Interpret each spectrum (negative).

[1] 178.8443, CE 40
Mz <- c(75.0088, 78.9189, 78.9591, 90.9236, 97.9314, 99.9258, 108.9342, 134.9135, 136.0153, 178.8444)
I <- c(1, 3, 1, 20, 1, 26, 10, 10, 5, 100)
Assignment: Likely inorganic or metal-containing ion. RT 6.6 min.

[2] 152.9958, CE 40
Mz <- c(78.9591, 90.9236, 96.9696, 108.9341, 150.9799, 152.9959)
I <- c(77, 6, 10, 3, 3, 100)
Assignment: Likely inorganic or metal-containing ion. RT 6.5 min.

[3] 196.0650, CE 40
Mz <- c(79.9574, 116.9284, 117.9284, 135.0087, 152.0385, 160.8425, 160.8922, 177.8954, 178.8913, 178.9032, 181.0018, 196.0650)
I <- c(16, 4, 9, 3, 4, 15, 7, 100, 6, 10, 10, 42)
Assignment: The ion is C6H14NO4S-. The spectrum may be mixed. RT 6.6 min.

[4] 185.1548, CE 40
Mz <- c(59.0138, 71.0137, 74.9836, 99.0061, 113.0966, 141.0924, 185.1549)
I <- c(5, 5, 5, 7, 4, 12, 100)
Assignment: Likely formula C11H22O2 ([M-H]-, ion C11H21O2-). RT 6.6 min.
Annotated peaks: 59.0138 = C2H3O2- | 71.0137 = C3H3O2- | 113.0966 = C7H13O- (loss of C4H8O) | 141.0924 = C8H13O2- (loss of C3H8) | 185.1549 = C11H21O2- precursor

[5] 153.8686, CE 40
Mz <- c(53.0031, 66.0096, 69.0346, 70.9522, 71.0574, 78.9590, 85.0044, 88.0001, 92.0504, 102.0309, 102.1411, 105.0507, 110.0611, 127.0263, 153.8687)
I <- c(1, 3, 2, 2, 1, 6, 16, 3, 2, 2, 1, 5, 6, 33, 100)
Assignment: Unassigned. The spectrum may be mixed. RT 6.6 min.

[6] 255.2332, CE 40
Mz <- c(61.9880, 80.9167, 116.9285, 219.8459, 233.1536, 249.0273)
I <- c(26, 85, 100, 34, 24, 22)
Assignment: Best ion formula, uncertain: C16H31O2-. Much of the strong signal is not assigned to this ion. RT 6.5 min.

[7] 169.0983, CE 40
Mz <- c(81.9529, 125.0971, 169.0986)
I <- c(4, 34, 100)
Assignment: Best ion formula, uncertain: C8H13N2O2-. RT 6.6 min.

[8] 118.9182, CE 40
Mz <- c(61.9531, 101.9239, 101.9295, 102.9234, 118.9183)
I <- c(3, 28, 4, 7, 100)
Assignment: Likely inorganic or metal-containing ion. The spectrum may be mixed. RT 6.5 min.

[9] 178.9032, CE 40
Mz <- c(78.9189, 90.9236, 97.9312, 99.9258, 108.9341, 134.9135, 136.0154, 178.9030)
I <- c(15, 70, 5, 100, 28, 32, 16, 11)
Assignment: Likely inorganic or metal-containing ion. The spectrum may be mixed. RT 6.5 min.

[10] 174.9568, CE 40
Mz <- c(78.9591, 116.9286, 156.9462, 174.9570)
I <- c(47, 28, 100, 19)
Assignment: [M-H]- of CH6O6P2, probably Medronic acid, O=P(O)(O)CP(=O)(O)O. Likely class: Organic phosphonic acids and derivatives. RT 6.6 min.
Annotated peaks: 78.9591 = O3P- metaphosphate | 156.9462 = CH3O5P2- (loss of H2O) | 174.9570 = CH5O6P2- precursor
Possible structures for CH6O6P2 [M-H]- (probability): Medronic acid, O=P(O)(O)CP(=O)(O)O, p=0.77 | [hydroxy(hydroxymethyl)phosphoryl]phosphonic acid, O=P(O)(O)P(=O)(O)CO, p=0.05 | something else, p=0.18

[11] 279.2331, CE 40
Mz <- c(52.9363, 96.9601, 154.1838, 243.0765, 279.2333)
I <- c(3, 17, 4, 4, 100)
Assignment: Best ion formula, uncertain: C18H31O2-. RT 6.5 min.

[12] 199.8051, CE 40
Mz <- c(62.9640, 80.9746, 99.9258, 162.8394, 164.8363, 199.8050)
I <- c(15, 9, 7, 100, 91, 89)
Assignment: Likely inorganic or metal-containing ion. A better scan would help confirm this. RT 6.6 min.

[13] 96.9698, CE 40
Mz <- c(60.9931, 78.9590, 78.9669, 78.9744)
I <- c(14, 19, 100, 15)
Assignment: Likely inorganic or metal-containing ion. RT 6.6 min.

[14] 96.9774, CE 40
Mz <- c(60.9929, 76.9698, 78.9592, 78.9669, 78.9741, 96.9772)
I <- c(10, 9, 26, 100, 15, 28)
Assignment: Likely inorganic or metal-containing ion. The spectrum may be mixed. RT 6.5 min.

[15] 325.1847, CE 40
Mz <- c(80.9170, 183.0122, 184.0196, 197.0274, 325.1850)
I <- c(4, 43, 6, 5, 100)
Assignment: [M-H]- of C18H30O3S; a weak lead is Dodecylbenzenesulfonic acid, CCCCCCCCCCCCc1ccc(S(=O)(=O)O)cc1 or something close to it. Likely class: Benzene and substituted derivatives. RT 6.5 min.
Annotated peaks: 183.0122 = C8H7O3S- | 184.0196 = C8H8O3S-• | 197.0274 = C9H9O3S- | 325.1850 = C18H29O3S- precursor
Possible structures for C18H30O3S [M-H]- (probability): Dodecylbenzenesulfonic acid, CCCCCCCCCCCCc1ccc(S(=O)(=O)O)cc1, p=0.60 | 4-dodecan-3-ylbenzenesulfonic acid, CCCCCCCCCC(CC)c1ccc(S(=O)(=O)O)cc1, p=0.08 | something else, p=0.32

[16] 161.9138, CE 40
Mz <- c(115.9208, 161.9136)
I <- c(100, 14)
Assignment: Likely inorganic or metal-containing ion. RT 6.6 min.

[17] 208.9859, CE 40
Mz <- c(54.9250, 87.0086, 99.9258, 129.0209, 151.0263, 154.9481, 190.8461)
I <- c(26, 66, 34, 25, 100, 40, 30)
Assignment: Best ion formula, uncertain: C6H6ClO6-. This ion alone may not settle the call. Much of the strong signal is not assigned to this ion. The spectrum may be mixed. RT 6.6 min.

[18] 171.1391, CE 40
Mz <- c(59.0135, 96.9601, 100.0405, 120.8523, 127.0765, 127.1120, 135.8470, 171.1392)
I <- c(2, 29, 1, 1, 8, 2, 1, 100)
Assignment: The ion is C10H19O2-. A better scan would help confirm this. RT 6.6 min.

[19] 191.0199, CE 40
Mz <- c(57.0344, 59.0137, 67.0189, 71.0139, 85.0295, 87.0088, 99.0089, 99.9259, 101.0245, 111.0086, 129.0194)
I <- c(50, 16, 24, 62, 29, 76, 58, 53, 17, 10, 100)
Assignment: Tentatively Citric acid, O=C(O)CC(O)(CC(=O)O)C(=O)O (C6H8O7, [M-H]-). RT 6.5 min.
Annotated peaks: 57.0344 = C3H5O- | 59.0137 = C2H3O2- | 67.0189 = C4H3O- | 71.0139 = C3H3O2- | 85.0295 = C4H5O2- | 87.0088 = C3H3O3- | 99.0089 = C4H3O3- (loss of C2H4O4) | 101.0245 = C4H5O3- (loss of C2H2O4) | 111.0086 = C5H3O3- (loss of CH4O4) | 129.0194 = C5H5O4- (loss of CH2O3)
Possible structures for C6H8O7 [M-H]- (probability): Citric acid, O=C(O)CC(O)(CC(=O)O)C(=O)O, p=0.65 | Glucaro-1,4-lactone, O=C1OC(C(O)C(=O)O)C(O)C1O, p=0.05 | something else, p=0.30

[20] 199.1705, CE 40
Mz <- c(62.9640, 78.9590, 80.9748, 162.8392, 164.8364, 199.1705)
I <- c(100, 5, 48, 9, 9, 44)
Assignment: Likely formula C12H24O2 ([M-H]-, ion C12H23O2-). The spectrum may be mixed. RT 6.6 min.

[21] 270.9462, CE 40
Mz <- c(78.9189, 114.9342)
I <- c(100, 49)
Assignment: Likely inorganic or metal-containing ion. RT 6.6 min.

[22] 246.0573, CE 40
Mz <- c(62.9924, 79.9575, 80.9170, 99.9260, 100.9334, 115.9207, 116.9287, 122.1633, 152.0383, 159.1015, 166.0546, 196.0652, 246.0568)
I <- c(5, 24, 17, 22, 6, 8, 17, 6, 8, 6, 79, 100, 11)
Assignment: Ranked ion formulas (unconfirmed): C6H17NO5PS- (score 0.11, explains 51%). RT 6.5 min.

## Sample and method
Instrument: Thermo Q Exactive HF-X Orbitrap
Study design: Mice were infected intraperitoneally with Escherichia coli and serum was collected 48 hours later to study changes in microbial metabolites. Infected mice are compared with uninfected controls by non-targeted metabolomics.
Preparation in this study: Serum extracted with 10 volumes ice-cold 80% methanol with 13C6-hippuric acid internal standard; HILIC (SeQuant ZIC-pHILIC) LC-MS on Q Exactive HF-X, full MS with polarity switching; pooled QC with data-dependent MS/MS.
Method: negative ion data-dependent MS/MS
Run type: pooled QC
Run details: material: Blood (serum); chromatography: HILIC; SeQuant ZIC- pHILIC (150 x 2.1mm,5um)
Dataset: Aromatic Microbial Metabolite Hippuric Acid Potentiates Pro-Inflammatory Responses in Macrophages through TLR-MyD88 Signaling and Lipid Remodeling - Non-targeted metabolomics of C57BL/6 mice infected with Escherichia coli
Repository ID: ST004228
